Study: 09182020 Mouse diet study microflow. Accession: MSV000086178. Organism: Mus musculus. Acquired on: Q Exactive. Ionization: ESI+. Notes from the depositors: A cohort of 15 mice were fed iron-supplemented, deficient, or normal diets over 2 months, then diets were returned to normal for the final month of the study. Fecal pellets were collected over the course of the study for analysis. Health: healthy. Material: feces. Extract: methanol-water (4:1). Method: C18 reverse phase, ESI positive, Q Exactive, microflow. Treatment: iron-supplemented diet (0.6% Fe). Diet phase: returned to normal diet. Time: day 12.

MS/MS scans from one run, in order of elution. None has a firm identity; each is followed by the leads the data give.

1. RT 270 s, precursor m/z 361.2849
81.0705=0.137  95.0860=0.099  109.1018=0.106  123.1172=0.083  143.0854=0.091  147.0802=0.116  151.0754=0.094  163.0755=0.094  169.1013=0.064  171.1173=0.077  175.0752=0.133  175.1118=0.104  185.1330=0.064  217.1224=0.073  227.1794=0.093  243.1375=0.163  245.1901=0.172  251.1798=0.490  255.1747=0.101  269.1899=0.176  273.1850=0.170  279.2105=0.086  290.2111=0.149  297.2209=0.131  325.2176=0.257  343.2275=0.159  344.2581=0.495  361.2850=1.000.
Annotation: Tentative composition C22H37N2O2+. Estimated probability 0.53.
Assigned peaks: m/z 81.0705 C6H9+; m/z 95.0860 C7H11+; m/z 109.1018 C8H13+; m/z 123.1172 C9H15+; m/z 143.0854 C11H11+; m/z 147.0802 C10H11O+; m/z 151.0754 C9H11O2+; m/z 163.0755 C10H11O2+; m/z 169.1013 C13H13+; m/z 171.1173 C13H15+; m/z 175.0752 C11H11O2+; m/z 175.1118 C12H15O+; m/z 185.1330 C14H17+; m/z 217.1224 C14H17O2+; m/z 227.1794 C17H23+; m/z 245.1901 C17H25O+; m/z 251.1798 C19H23+; m/z 269.1899 C19H25O+; m/z 273.1850 C18H25O2+; m/z 279.2105 C21H27+; m/z 361.2850 C22H37N2O2+ precursor

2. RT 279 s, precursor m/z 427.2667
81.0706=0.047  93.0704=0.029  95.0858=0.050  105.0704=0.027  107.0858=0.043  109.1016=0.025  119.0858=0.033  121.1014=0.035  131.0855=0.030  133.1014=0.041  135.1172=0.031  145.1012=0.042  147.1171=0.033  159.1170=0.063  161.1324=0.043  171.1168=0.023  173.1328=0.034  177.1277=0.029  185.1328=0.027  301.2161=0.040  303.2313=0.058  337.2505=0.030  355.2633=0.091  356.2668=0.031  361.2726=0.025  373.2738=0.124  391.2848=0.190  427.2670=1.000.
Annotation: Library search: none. No confident formula. By mass alone: 173.1328 C13H17+, 171.1168 C13H15+, 159.1170 C12H15+, 147.1171 C11H15+, 145.1012 C11H13+, 133.1014 C10H13+, 131.0855 C10H11+, 119.0858 C9H11+, 109.1016 C8H13+, 107.0858 C8H11+, 105.0704 C8H9+, 95.0858 C7H11+, 93.0704 C7H9+, 81.0706 C6H9+.

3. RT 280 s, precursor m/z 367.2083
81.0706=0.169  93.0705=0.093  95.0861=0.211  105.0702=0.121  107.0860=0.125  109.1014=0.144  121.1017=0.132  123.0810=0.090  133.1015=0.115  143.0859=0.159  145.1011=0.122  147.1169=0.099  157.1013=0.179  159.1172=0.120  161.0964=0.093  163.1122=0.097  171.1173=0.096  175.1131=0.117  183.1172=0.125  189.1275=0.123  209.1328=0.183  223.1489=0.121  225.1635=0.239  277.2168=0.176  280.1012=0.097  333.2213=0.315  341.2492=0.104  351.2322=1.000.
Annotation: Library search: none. No confident formula. Losses from the precursor: H2S to 333.2213. By mass alone: 171.1173 C13H15+, 163.1122 C11H15O+, 159.1172 C12H15+, 157.1013 C12H13+, 147.1169 C11H15+, 145.1011 C11H13+, 143.0859 C11H11+, 133.1015 C10H13+, 123.0810 C8H11O+, 109.1014 C8H13+, 107.0860 C8H11+, 105.0702 C8H9+, 95.0861 C7H11+, 93.0705 C7H9+.

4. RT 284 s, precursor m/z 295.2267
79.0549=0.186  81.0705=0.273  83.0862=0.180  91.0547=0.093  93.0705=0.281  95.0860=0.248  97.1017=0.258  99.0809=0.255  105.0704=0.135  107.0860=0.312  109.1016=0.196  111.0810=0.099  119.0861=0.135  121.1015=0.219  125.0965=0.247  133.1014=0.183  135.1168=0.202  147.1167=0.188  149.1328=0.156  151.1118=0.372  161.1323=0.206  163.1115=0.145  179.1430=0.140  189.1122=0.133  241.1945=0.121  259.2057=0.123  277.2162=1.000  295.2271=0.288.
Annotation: Ion C18H31O3+, likely [M+H]+ of C18H30O3; structure open. Class: Fatty Acyls. Estimated probability 0.95.
Assigned peaks: m/z 79.0549 C6H7+; m/z 81.0705 C6H9+; m/z 83.0862 C6H11+; m/z 91.0547 C7H7+; m/z 93.0705 C7H9+; m/z 95.0860 C7H11+; m/z 97.1017 C7H13+; m/z 99.0809 C6H11O+; m/z 105.0704 C8H9+; m/z 107.0860 C8H11+; m/z 109.1016 C8H13+; m/z 111.0810 C7H11O+; m/z 119.0861 C9H11+; m/z 125.0965 C8H13O+; m/z 133.1014 C10H13+; m/z 147.1167 C11H15+; m/z 149.1328 C11H17+; m/z 151.1118 C10H15O+; m/z 161.1323 C12H17+; m/z 163.1115 C11H15O+; m/z 179.1430 C12H19O+; m/z 259.2057 C18H27O+; m/z 277.2162 C18H29O2+; m/z 295.2271 C18H31O3+ precursor

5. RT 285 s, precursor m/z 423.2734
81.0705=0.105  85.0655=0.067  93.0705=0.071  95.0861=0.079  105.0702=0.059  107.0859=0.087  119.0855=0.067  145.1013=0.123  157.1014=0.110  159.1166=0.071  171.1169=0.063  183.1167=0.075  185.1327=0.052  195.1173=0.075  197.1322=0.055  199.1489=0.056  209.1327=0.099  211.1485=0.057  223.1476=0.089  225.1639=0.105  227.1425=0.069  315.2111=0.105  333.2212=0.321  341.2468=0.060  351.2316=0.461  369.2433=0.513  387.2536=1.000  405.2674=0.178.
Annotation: Ion C24H39O6+, likely [M+H]+ of C24H38O6; structure open. Estimated probability 0.87.
Assigned peaks: m/z 81.0705 C6H9+; m/z 85.0655 C5H9O+; m/z 93.0705 C7H9+; m/z 95.0861 C7H11+; m/z 105.0702 C8H9+; m/z 107.0859 C8H11+; m/z 119.0855 C9H11+; m/z 145.1013 C11H13+; m/z 157.1014 C12H13+; m/z 159.1166 C12H15+; m/z 171.1169 C13H15+; m/z 183.1167 C14H15+; m/z 185.1327 C14H17+; m/z 195.1173 C15H15+; m/z 197.1322 C15H17+; m/z 199.1489 C15H19+; m/z 209.1327 C16H17+; m/z 211.1485 C16H19+; m/z 225.1639 C17H21+; m/z 333.2212 C24H29O+; m/z 369.2433 C24H33O3+; m/z 387.2536 C24H35O4+
Ranked candidates for C24H38O6 [M+H]+: CC(CCC(=O)O)C1CCC2C3C(O)CC4CC(O)CCC4(C)C3C(=O)C(O)C12C, p=0.17; CC(CCC(=O)O)C1CCC2C3C(=O)C(O)C4CC(O)CCC4(C)C3CC(O)C12C, p=0.13; not listed, p=0.70

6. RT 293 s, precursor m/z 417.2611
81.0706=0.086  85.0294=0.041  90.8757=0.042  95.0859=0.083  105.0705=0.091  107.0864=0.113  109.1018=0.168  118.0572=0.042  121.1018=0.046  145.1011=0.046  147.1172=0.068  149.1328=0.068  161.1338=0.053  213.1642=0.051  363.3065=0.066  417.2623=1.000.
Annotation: Likely Norcholic acid, CC(CC(=O)O)C1CCC2C3C(O)CC4CC(O)CCC4(C)C3CC(O)C12C or a close isomer (C23H38O5, [M+Na]+). Another ion of the same compound would help confirm this. Estimated probability 0.85.
Assigned peaks: m/z 81.0706 C6H9+; m/z 85.0294 C4H5O2+; m/z 95.0859 C7H11+; m/z 105.0705 C8H9+; m/z 107.0864 C8H11+; m/z 109.1018 C8H13+; m/z 145.1011 C11H13+; m/z 147.1172 C11H15+; m/z 149.1328 C11H17+; m/z 161.1338 C12H17+; m/z 213.1642 C16H21+; m/z 417.2623 C23H38NaO5+ precursor

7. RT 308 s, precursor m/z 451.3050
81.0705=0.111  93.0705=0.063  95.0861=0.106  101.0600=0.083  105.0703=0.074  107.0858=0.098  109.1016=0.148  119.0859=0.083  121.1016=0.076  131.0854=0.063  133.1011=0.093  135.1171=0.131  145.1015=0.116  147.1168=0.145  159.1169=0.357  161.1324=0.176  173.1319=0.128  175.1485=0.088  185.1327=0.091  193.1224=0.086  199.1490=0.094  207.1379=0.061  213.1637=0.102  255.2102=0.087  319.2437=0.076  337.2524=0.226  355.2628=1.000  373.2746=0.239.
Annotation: Ion C26H43O6+, likely [M+H]+ of C26H42O6; structure open. Estimated probability 0.96.
Assigned peaks: m/z 81.0705 C6H9+; m/z 93.0705 C7H9+; m/z 95.0861 C7H11+; m/z 101.0600 C5H9O2+; m/z 105.0703 C8H9+; m/z 107.0858 C8H11+; m/z 109.1016 C8H13+; m/z 119.0859 C9H11+; m/z 131.0854 C10H11+; m/z 133.1011 C10H13+; m/z 145.1015 C11H13+; m/z 147.1168 C11H15+; m/z 159.1169 C12H15+; m/z 161.1324 C12H17+; m/z 175.1485 C13H19+; m/z 185.1327 C14H17+; m/z 193.1224 C12H17O2+; m/z 199.1490 C15H19+; m/z 207.1379 C13H19O2+; m/z 213.1637 C16H21+; m/z 319.2437 C24H31+; m/z 373.2746 C24H37O3+

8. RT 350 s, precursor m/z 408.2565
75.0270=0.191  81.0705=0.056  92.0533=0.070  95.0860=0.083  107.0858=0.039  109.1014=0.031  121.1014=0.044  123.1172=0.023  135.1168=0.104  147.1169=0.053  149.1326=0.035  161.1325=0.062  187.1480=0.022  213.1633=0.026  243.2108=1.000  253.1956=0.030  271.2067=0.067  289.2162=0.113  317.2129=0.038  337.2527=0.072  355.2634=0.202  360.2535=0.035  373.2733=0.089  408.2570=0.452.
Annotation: Tentative composition C23H38NO3S+. Estimated probability 0.57.
Assigned peaks: m/z 75.0270 C3H7S+; m/z 81.0705 C6H9+; m/z 92.0533 C3H10NS+; m/z 95.0860 C7H11+; m/z 147.1169 C11H15+; m/z 161.1325 C12H17+; m/z 243.2108 C18H27+; m/z 271.2067 C19H27O+; m/z 289.2162 C19H29O2+; m/z 408.2570 C23H38NO3S+ precursor
